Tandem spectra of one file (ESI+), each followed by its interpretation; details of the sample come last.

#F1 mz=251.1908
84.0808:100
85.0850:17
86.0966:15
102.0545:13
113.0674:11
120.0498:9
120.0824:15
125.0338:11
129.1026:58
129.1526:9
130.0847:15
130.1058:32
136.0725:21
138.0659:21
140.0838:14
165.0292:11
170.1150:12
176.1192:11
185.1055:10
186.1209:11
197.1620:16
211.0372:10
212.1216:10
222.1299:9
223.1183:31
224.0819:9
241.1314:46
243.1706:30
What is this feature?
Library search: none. No formula scored well. Small ions: 86.0966 C5H12N+. Retention 2.9 min.

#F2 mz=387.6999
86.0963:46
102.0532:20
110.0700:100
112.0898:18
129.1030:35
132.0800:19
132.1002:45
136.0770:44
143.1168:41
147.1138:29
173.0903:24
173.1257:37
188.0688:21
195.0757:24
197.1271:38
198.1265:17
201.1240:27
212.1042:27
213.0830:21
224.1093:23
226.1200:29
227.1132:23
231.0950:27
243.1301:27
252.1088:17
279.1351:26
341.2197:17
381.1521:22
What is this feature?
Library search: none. No formula scored well. Small ions: 132.0800 C9H10N+, 86.0963 C5H12N+. Often a marker: 86.0963 (leucine or isoleucine immonium); isomers are possible. Retention 2.9 min.

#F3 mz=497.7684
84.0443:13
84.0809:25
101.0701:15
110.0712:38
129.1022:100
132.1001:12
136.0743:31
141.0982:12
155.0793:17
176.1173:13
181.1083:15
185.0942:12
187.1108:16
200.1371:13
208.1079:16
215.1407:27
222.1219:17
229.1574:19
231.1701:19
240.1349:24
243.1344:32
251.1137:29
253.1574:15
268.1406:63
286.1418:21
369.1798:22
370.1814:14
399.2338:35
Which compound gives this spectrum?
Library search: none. No formula scored well. Small ions: 129.1022 C6H13N2O+, 110.0712 C5H8N3+, 101.0701 C4H9N2O+, 84.0809 C5H10N+, 84.0443 C4H6NO+. Often a marker: 110.0712 (histidine immonium), 84.0809 (lysine or pipecolate immonium); isomers are possible. Retention 2.9 min.

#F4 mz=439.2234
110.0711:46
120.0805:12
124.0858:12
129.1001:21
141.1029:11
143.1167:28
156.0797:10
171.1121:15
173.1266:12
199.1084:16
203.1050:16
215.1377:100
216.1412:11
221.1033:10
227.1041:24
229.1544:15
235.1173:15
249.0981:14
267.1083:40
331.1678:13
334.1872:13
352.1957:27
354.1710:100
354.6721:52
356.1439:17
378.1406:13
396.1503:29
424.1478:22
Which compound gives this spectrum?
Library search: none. No formula scored well. Small ions: 120.0805 C8H10N+, 110.0711 C5H8N3+. Often a marker: 110.0711 (histidine immonium); isomers are possible. Retention 2.9 min.

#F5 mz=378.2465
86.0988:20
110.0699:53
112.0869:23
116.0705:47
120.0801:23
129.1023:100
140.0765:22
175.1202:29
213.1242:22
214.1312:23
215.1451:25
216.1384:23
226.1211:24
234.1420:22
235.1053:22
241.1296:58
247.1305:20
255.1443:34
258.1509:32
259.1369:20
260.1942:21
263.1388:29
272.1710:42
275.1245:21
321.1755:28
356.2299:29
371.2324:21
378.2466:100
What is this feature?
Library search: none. No formula scored well. Small ions: 129.1023 C6H13N2O+, 120.0801 C8H10N+, 116.0705 C5H10NO2+, 112.0869 C5H10N3+. Often a marker: 120.0801 (phenylalanine immonium); isomers are possible. Retention 2.9 min.

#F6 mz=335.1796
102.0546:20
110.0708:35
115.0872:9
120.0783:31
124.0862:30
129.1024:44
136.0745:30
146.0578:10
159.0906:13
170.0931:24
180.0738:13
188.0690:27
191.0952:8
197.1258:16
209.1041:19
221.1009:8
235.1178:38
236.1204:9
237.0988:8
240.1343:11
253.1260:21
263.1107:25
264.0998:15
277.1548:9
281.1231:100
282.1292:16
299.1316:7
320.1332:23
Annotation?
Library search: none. No formula scored well. Small ions: 159.0906 C10H11N2+, 129.1024 C6H13N2O+, 124.0862 C6H10N3+, 110.0708 C5H8N3+, 102.0546 C4H8NO2+. Often a marker: 110.0708 (histidine immonium); isomers are possible. Retention 2.9 min.

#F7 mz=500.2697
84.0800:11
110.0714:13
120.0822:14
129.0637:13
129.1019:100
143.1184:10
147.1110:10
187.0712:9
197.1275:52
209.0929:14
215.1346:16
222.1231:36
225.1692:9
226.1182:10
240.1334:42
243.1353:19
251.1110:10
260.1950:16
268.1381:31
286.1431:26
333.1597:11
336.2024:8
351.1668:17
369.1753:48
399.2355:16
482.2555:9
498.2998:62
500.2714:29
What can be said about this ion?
Best ion formula, uncertain: C22H38N5O8+. Retention 2.9 min.
Peak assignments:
  m/z 84.0800 C5H10N+
  m/z 110.0714 C5H8N3+
  m/z 129.1019 C6H13N2O+
  m/z 143.1184 C7H15N2O+
  m/z 187.0712 C7H11N2O4+
  m/z 197.1275 C10H17N2O2+
  m/z 222.1231 C11H16N3O2+
  m/z 226.1182 C10H16N3O3+
  m/z 240.1334 C11H18N3O3+
  m/z 243.1353 C14H17N3O+•
  m/z 251.1110 C10H19O7+
  m/z 268.1381 C10H22NO7+
  m/z 336.2024 C16H26N5O3+
  m/z 369.1753 C16H25N4O6+
  m/z 500.2714 precursor

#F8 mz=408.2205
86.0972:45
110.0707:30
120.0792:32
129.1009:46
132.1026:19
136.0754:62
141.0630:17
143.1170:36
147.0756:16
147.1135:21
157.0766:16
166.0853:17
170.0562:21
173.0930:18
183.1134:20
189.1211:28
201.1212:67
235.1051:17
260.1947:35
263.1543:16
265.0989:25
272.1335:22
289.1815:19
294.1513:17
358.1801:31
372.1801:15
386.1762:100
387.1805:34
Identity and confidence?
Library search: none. No formula scored well. Small ions: 147.0756 C5H11N2O3+, 136.0754 C8H10NO+, 110.0707 C5H8N3+. Often a marker: 136.0754 (tyrosine immonium), 110.0707 (histidine immonium); isomers are possible. Retention 2.9 min.

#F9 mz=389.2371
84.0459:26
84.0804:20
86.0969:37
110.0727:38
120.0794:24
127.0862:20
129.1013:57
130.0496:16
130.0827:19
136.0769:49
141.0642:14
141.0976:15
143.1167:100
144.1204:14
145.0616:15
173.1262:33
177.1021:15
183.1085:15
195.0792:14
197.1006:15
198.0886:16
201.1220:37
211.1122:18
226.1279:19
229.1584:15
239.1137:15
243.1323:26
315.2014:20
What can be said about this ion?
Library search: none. No formula scored well. Small ions: 130.0496 C5H8NO3+, 127.0862 C6H11N2O+, 86.0969 C5H12N+, 84.0804 C5H10N+. Often a marker: 86.0969 (leucine or isoleucine immonium), 84.0804 (lysine or pipecolate immonium); isomers are possible. Retention 2.9 min.

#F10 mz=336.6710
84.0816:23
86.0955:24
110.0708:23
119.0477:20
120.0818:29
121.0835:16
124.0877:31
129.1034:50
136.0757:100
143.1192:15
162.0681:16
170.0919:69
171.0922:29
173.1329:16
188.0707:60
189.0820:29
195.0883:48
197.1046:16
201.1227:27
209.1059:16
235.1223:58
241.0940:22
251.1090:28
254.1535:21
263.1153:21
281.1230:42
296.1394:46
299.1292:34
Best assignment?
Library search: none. No formula scored well. Small ions: 136.0757 C8H10NO+, 110.0708 C5H8N3+, 86.0955 C5H12N+. Often a marker: 136.0757 (tyrosine immonium), 110.0708 (histidine immonium), 86.0955 (leucine or isoleucine immonium); isomers are possible. Retention 3.0 min.

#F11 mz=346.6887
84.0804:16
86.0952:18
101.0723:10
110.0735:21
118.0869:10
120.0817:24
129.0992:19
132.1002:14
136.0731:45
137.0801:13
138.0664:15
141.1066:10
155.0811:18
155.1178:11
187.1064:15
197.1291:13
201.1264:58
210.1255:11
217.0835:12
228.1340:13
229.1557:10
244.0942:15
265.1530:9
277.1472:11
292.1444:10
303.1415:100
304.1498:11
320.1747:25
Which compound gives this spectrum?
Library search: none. No formula scored well. Small ions: 84.0804 C5H10N+. Often a marker: 84.0804 (lysine or pipecolate immonium); isomers are possible. Retention 3.0 min.

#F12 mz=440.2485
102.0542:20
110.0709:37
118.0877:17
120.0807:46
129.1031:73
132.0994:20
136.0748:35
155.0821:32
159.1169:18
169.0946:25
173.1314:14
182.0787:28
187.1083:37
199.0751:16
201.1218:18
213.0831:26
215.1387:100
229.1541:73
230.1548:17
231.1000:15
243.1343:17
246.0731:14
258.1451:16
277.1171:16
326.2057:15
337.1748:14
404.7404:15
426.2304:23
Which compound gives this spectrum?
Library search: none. No formula scored well. Small ions: 173.1314 C13H17+, 159.1169 C12H15+, 120.0807 C8H10N+, 110.0709 C5H8N3+, 102.0542 C4H8NO2+. Often a marker: 120.0807 (phenylalanine immonium), 110.0709 (histidine immonium); isomers are possible. Retention 3.0 min.

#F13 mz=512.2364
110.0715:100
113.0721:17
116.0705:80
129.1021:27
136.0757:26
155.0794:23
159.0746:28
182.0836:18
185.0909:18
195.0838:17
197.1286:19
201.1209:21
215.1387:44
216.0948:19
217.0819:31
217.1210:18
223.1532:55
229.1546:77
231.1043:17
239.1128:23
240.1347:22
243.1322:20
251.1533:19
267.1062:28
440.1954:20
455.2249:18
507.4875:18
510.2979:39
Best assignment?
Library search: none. No formula scored well. Small ions: 136.0757 C8H10NO+, 129.1021 C6H13N2O+, 116.0705 C5H10NO2+. Often a marker: 136.0757 (tyrosine immonium); isomers are possible. Retention 3.0 min.

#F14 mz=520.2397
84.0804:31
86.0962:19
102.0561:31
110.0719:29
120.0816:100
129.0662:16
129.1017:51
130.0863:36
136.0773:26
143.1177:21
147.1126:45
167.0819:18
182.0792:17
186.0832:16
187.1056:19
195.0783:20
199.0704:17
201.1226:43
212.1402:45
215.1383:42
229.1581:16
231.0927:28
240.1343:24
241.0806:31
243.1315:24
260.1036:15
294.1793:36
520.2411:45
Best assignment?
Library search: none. No formula scored well. Small ions: 147.1126 C6H15N2O2+, 143.1177 C7H15N2O+, 130.0863 C6H12NO2+, 129.1017 C6H13N2O+, 86.0962 C5H12N+, 84.0804 C5H10N+. Often a marker: 86.0962 (leucine or isoleucine immonium), 84.0804 (lysine or pipecolate immonium); isomers are possible. Retention 3.0 min.

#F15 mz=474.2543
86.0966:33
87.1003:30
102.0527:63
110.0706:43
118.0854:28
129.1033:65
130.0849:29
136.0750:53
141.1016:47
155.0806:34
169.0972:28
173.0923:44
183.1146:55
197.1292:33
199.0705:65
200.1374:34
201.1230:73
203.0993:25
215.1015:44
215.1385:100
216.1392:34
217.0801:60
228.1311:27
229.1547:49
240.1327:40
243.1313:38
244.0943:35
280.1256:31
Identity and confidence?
Best ion formula, uncertain: C20H36N5O8+. This scan alone may not settle the call. Retention 3.0 min.
Peak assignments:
  m/z 86.0966 C5H12N+
  m/z 110.0706 C5H8N3+
  m/z 118.0854 C5H12NO2+
  m/z 136.0750 C8H10NO+
  m/z 141.1016 C7H13N2O+
  m/z 155.0806 C7H11N2O2+
  m/z 169.0972 C8H13N2O2+
  m/z 173.0923 C7H13N2O3+
  m/z 199.0705 C8H11N2O4+
  m/z 201.1230 C9H17N2O3+
  m/z 215.1015 C9H15N2O4+
  m/z 215.1385 C10H19N2O3+
  m/z 217.0801 C6H11N5O4+•
  m/z 229.1547 C11H21N2O3+
  m/z 240.1327 C11H18N3O3+
  m/z 243.1313 C9H17N5O3+•

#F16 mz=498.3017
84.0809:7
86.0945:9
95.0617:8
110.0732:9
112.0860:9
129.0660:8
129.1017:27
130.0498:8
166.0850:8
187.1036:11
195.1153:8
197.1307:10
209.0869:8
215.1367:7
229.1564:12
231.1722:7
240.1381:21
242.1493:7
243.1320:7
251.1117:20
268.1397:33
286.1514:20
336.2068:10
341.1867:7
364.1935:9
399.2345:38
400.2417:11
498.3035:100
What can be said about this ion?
Likely formula C22H39N7O6 ([M+H]+, ion C22H40N7O6+). This scan alone may not settle the call. Retention 3.0 min.
Peak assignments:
  m/z 84.0809 C5H10N+
  m/z 112.0860 C5H10N3+
  m/z 129.0660 C5H9N2O2+
  m/z 129.1017 C6H13N2O+
  m/z 130.0498 C5H8NO3+
  m/z 166.0850 C9H12NO2+
  m/z 209.0869 C5H13N4O5+
  m/z 229.1564 C14H19N3+•
  m/z 231.1722 C14H21N3+•
  m/z 240.1381 C16H18NO+
  m/z 242.1493 C11H20N3O3+
  m/z 243.1320 C9H17N5O3+•
  m/z 251.1117 C9H13N7O2+•
  m/z 268.1397 C11H18N5O3+
  m/z 364.1935 C12H26N7O6+
  m/z 399.2345 C17H31N6O5+ loss of C5H9NO
  m/z 498.3035 precursor
Chance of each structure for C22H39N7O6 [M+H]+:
  0.10 CC(C)CC(NC(=O)C(CCCNC(=N)N)NC(=O)C1CCC(=O)N1)C(=O)NC(C(=O)O)C(C)C (in silico)
  0.04 CCC(C)C(NC(=O)C(CCCNC(=N)N)NC(=O)C1CCC(=O)N1)C(=O)NC(C(=O)O)C(C)C (in silico)
  0.86 other

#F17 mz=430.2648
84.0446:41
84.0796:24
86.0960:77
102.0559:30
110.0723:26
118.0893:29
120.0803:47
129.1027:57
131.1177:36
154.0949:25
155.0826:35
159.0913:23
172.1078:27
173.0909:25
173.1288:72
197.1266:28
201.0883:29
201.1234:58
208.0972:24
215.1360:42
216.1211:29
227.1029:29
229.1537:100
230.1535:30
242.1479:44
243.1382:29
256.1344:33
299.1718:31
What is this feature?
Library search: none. No formula scored well. Small ions: 173.0909 C7H13N2O3+, 172.1078 C7H14N3O2+, 159.0913 C10H11N2+, 131.1177 C6H15N2O+, 120.0803 C8H10N+, 86.0960 C5H12N+, 84.0446 C4H6NO+. Often a marker: 159.0913 (tryptophan immonium), 120.0803 (phenylalanine immonium), 86.0960 (leucine or isoleucine immonium); isomers are possible. Retention 3.0 min.

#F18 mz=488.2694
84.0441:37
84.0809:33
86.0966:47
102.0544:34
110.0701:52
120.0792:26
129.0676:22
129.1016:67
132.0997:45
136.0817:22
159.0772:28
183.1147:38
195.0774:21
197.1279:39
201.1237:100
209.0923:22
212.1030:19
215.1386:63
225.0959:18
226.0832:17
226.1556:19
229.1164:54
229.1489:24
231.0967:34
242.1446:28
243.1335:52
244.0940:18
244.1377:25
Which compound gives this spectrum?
Likely formula C21H37N5O8 ([M+H]+, ion C21H38N5O8+). This scan alone may not settle the call. Retention 3.0 min.
Peak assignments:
  m/z 84.0441 C4H6NO+
  m/z 84.0809 C5H10N+
  m/z 86.0966 C5H12N+
  m/z 102.0544 C4H8NO2+
  m/z 110.0701 C5H8N3+
  m/z 129.1016 C6H13N2O+
  m/z 197.1279 C10H17N2O2+
  m/z 201.1237 C9H17N2O3+
  m/z 209.0923 C10H13N2O3+
  m/z 212.1030 C9H14N3O3+
  m/z 215.1386 C10H19N2O3+
  m/z 225.0959 C8H17O7+
  m/z 226.0832 C11H14O5+•
  m/z 229.1164 C8H15N5O3+•
  m/z 231.0967 C9H15N2O5+
  m/z 242.1446 C6H20N5O5+
  m/z 243.1335 C11H19N2O4+

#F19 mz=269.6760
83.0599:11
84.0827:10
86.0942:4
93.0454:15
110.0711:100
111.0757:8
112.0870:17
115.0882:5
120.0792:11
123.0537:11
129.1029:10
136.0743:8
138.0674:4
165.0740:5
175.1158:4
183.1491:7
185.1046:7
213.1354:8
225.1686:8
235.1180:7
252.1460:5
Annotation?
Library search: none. No formula scored well. Retention 3.0 min.

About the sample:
Source: Homo sapiens
Instrument: maXis
Extract: ethyl acetate and methanol
Method: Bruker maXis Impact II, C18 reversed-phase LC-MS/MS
Material: sputum
Clinical group: cystic fibrosis
Project: Longitudinal CF Sputum Samples
MassIVE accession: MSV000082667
